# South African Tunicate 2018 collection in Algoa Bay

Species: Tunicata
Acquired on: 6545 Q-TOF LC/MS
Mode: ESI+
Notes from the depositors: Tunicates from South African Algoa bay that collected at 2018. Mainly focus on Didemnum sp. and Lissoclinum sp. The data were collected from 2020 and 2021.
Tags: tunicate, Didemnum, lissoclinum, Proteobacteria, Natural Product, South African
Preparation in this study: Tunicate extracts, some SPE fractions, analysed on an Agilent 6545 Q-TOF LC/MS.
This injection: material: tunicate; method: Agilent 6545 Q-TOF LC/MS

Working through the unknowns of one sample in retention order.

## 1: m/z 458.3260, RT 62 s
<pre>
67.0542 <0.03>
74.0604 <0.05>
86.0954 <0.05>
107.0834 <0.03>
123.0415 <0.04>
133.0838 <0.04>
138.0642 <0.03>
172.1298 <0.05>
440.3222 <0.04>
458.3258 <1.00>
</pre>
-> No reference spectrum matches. No formula scored well. Small ions: 74.0604 C3H8NO+, 67.0542 C5H7+.

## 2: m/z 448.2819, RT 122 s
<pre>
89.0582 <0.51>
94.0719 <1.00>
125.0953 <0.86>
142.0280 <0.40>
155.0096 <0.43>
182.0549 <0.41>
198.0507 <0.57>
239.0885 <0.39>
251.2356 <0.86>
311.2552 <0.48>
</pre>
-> Ion formula probably C22H43NO6P+. This ion alone may not settle the call.

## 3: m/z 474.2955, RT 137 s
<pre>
145.9973 <0.09> C2H6NNaO3P+
351.2874 <0.04>
413.2413 <0.18> C20H39NaO5P+ (C2H7NO lost)
414.2467 <0.04>
431.2531 <1.00> C20H41NaO6P+ (C2H5N lost)
432.2559 <0.27>
433.2316 <0.12>
433.2545 <0.06>
434.2340 <0.05>
474.2957 <0.25> C22H46NNaO6P+ (precursor)
</pre>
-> Probably LPE O-17:1, C22H46NO6P, as [M+Na]+.

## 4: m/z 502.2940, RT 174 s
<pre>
55.0547 <0.28> C4H7+
57.0698 <0.25> C4H9+
67.0536 <0.37> C5H7+
69.0698 <0.49> C5H9+
83.0849 <0.35> C6H11+
95.0847 <0.38> C7H11+
120.9655 <0.93>
195.0025 <0.65> C3H9NaO6P+
339.2886 <1.00>
340.2937 <0.31>
</pre>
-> Ion C23H46NNaO7P+, likely [M+Na]+ of C23H46NO7P; structure open.

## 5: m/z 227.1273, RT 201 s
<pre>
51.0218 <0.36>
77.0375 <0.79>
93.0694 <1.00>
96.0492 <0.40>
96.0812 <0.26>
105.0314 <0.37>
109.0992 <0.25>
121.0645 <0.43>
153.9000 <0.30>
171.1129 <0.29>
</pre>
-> Ion formula probably C12H19O4+.

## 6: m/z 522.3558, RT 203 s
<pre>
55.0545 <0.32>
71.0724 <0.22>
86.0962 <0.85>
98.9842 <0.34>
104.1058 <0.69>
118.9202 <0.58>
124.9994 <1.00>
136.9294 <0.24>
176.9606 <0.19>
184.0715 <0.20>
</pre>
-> The ion is C26H53NO7P+.

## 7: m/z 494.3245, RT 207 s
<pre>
55.0545 <0.66> C4H7+
57.0700 <0.46> C4H9+
67.0541 <0.27> C5H7+
69.0696 <1.00> C5H9+
81.0696 <0.50> C6H9+
83.0853 <0.38> C6H11+
97.1008 <0.55> C7H13+
135.1160 <0.25> C10H15+
149.1327 <0.23> C11H17+
196.9785 <0.80>
</pre>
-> Ion formula probably C24H49NO7P+.

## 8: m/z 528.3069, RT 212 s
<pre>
55.0536 <0.16> C4H7+
57.0334 <0.21> C3H5O+
67.0534 <0.17> C5H7+
69.0692 <0.16> C5H9+
71.0851 <0.15> C5H11+
81.0694 <0.13> C6H9+
95.0854 <0.27> C7H11+
97.1002 <0.21> C7H13+
120.9659 <1.00>
121.1010 <0.19> C9H13+
</pre>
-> Ion formula probably C25H48NNaO7P+. This ion alone may not settle the call.

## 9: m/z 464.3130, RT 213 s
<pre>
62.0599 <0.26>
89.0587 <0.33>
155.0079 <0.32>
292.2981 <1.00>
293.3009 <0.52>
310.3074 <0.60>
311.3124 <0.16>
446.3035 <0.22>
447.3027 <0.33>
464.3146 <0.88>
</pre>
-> Tentatively the lipid LPE O-18:2 (C23H46NO6P, [M+H]+).

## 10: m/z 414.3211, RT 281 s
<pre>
55.0545 <0.29> C4H7+
57.0694 <1.00> C4H9+
71.0848 <0.99> C5H11+
77.0373 <0.50>
85.1005 <0.42> C6H13+
89.0593 <0.35>
91.0528 <0.26>
93.0691 <0.32> C7H9+
119.0849 <0.85> C9H11+
121.0651 <0.86> C8H9O+
</pre>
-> Ion formula probably C23H44NO5+.

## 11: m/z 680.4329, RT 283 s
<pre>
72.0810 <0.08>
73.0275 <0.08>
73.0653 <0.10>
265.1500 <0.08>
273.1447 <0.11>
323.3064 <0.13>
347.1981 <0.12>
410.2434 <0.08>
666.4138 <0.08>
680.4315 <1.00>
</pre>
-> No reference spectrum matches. No formula scored well. Small ions: 73.0653 C4H9O+, 73.0275 C3H5O2+, 72.0810 C4H10N+.

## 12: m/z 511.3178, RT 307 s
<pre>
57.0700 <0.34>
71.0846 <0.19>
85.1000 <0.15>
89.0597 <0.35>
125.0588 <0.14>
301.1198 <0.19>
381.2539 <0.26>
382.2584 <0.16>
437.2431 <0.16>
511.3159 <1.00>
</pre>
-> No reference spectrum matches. No formula scored well. Small ions: 89.0597 C4H9O2+, 71.0846 C5H11+, 57.0700 C4H9+. Commonly read as 89.0597 (polyethylene glycol unit), though other structures fit.

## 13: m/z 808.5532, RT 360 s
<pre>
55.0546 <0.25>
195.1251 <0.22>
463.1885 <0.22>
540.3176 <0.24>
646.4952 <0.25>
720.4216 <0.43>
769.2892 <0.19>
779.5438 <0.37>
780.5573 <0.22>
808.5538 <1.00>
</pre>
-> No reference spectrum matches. No formula scored well. Neutral losses: CO to 780.5573. Small ions: 55.0546 C4H7+.

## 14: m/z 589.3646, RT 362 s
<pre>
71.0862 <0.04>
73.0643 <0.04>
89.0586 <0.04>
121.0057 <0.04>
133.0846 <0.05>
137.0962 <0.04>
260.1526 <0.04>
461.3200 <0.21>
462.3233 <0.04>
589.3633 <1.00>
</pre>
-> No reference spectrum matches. No formula scored well. Small ions: 137.0962 C9H13O+, 71.0862 C5H11+.

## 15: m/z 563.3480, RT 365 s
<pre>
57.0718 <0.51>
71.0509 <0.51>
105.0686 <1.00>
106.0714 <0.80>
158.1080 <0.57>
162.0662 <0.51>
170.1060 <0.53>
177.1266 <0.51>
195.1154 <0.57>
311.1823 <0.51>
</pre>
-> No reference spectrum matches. No formula scored well.

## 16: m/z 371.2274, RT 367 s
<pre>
73.0464 <0.33>
88.0748 <0.11>
89.0595 <1.00> C4H9O2+
90.0621 <0.26>
91.0746 <0.11> C4H11O2+
106.0499 <0.11>
116.0703 <0.19>
133.0862 <0.26> C6H13O3+
177.1138 <0.09>
312.2955 <0.08>
</pre>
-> Ion formula probably C16H35O9+. May be an in-source fragment.

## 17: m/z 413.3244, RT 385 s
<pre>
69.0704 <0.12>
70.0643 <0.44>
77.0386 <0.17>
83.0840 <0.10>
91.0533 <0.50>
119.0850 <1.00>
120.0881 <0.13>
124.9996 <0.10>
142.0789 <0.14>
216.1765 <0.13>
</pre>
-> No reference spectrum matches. No formula scored well. Small ions: 119.0850 C9H11+, 91.0533 C7H7+, 77.0386 C6H5+, 70.0643 C4H8N+, 69.0704 C5H9+. Commonly read as 91.0533 (benzyl or tropylium), 70.0643 (proline immonium), though other structures fit.

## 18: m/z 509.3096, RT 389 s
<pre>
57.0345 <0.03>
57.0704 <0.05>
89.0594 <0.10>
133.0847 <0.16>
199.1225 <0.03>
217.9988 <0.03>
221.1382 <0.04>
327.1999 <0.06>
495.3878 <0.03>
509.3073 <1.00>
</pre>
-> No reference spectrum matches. No formula scored well. Small ions: 89.0594 C4H9O2+, 57.0704 C4H9+. Commonly read as 89.0594 (polyethylene glycol unit), though other structures fit.

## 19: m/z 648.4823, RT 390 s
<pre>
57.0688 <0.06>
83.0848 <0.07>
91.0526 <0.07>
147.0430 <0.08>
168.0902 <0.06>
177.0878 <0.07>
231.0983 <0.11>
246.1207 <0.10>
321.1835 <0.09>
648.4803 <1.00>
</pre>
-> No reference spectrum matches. No formula scored well. Small ions: 83.0848 C6H11+.

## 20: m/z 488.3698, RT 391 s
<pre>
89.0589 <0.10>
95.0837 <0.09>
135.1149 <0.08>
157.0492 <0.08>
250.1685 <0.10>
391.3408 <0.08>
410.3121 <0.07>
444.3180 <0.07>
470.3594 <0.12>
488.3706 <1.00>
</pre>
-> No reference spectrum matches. Formula candidates: C25H50N3O6+ (67% of fragment height). Top candidate: [M+H]+ of C25H49N3O6. Assuming C25H50N3O6+: fragment formulas: 470.3594 C25H48N3O5+, 391.3408 C22H47O5+, 157.0492 C7H9O4+. Neutral losses: H2O to 470.3594.

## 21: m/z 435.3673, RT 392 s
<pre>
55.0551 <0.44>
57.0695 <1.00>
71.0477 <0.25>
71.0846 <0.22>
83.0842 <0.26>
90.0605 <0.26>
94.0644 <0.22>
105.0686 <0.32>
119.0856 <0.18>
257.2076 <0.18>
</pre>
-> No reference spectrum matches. No formula scored well. Small ions: 119.0856 C9H11+, 94.0644 C6H8N+, 71.0846 C5H11+, 57.0695 C4H9+.

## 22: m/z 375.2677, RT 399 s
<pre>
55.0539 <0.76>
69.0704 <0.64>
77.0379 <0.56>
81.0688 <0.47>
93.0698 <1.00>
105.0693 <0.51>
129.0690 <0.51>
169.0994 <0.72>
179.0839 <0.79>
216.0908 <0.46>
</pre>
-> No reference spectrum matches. No formula scored well. Small ions: 129.0690 C10H9+, 105.0693 C8H9+, 93.0698 C7H9+, 77.0379 C6H5+, 69.0704 C5H9+, 55.0539 C4H7+.

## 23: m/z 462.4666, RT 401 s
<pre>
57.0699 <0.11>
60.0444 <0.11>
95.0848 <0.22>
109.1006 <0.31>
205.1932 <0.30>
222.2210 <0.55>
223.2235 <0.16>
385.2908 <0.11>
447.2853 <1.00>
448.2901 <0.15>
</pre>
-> Ion formula probably C31H60NO+. This scan alone may not settle the call.

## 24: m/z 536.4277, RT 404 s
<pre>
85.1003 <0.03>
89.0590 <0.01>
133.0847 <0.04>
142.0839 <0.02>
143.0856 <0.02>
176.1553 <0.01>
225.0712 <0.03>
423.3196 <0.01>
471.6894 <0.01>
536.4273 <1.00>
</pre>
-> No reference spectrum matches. No formula scored well. Small ions: 143.0856 C11H11+, 89.0590 C4H9O2+, 85.1003 C6H13+. Commonly read as 89.0590 (polyethylene glycol unit), though other structures fit.

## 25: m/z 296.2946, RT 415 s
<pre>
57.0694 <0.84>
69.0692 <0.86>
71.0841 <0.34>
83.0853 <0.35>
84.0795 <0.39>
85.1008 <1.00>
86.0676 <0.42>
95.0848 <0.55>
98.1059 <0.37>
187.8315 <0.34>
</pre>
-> Ion formula probably C19H38NO+.

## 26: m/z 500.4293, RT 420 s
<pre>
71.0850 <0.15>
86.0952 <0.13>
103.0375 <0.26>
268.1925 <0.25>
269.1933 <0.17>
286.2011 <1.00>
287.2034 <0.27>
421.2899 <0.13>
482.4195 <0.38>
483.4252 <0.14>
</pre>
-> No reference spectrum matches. Formula candidates: C29H58NO5+ (49% of fragment height). Top candidate: [M+H]+ of C29H57NO5. Assuming C29H58NO5+: fragments: 482.4195 C29H56NO4+, 286.2011 C15H28NO4+, 71.0850 C5H11+. Neutral losses: H2O to 482.4195.

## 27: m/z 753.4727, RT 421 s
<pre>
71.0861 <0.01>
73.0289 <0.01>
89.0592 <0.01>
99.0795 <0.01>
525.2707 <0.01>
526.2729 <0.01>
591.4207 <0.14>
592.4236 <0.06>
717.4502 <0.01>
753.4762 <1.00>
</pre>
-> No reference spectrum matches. No formula scored well. Neutral losses: C6H10O5 to 591.4207. Small ions: 89.0592 C4H9O2+, 73.0289 C3H5O2+, 71.0861 C5H11+.

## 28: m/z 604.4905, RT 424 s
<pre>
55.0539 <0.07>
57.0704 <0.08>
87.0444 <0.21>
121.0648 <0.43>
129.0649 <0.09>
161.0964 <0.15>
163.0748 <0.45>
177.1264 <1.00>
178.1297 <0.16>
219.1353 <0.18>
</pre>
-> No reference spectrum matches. No formula scored well. Small ions: 129.0649 C5H9N2O2+, 121.0648 C8H9O+, 87.0444 C4H7O2+, 57.0704 C4H9+, 55.0539 C4H7+.

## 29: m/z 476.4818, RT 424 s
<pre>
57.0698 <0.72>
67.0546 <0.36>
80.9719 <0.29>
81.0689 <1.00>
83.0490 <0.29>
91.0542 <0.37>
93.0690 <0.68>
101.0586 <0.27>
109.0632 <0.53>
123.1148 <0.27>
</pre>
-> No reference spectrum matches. Formula candidates: C32H62NO+ (51% of fragment height). Assuming C32H62NO+: fragments: 93.0690 C7H9+, 91.0542 C7H7+, 83.0490 C5H7O+, 81.0689 C6H9+, 67.0546 C5H7+, 57.0698 C4H9+.

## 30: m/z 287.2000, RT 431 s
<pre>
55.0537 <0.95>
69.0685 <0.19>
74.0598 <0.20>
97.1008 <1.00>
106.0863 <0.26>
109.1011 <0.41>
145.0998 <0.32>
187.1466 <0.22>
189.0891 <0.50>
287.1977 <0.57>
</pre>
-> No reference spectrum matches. No formula scored well. Small ions: 109.1011 C8H13+, 97.1008 C7H13+, 74.0598 C3H8NO+, 55.0537 C4H7+.
